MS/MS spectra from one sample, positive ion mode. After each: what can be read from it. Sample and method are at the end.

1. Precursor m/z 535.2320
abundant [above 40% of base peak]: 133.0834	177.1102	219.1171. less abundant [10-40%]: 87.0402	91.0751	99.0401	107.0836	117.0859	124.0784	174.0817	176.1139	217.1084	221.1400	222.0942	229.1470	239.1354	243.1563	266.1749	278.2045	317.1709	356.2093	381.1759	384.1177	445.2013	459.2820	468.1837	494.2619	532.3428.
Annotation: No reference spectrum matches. No confident formula. Low-mass fragments fit 91.0751 C4H11O2+. It comes off at 244 s.

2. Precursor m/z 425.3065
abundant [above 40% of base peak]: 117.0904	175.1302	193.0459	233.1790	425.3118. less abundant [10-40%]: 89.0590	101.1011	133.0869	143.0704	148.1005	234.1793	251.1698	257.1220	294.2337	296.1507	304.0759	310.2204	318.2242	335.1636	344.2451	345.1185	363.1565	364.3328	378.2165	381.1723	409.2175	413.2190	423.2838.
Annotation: Ion formula probably C21H45O8+. This spectrum alone may not be enough to confirm it. Some main peaks are unassigned, so the spectrum may be mixed. It comes off at 245 s.

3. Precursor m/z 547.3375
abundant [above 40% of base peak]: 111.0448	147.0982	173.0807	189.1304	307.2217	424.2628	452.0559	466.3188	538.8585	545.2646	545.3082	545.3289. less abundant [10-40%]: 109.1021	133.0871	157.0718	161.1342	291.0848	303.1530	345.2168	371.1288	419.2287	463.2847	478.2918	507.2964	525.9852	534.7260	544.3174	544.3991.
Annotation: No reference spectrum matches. No confident formula. Low-mass fragments fit 109.1021 C8H13+. It comes off at 311 s.

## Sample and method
Source: Homo sapiens
MS platform: maXis
Preparation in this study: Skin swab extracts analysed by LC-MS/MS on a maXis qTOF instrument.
Sample metadata: material: skin swab extract
Data set: skin swabs
Keywords: skin swabs, lesions
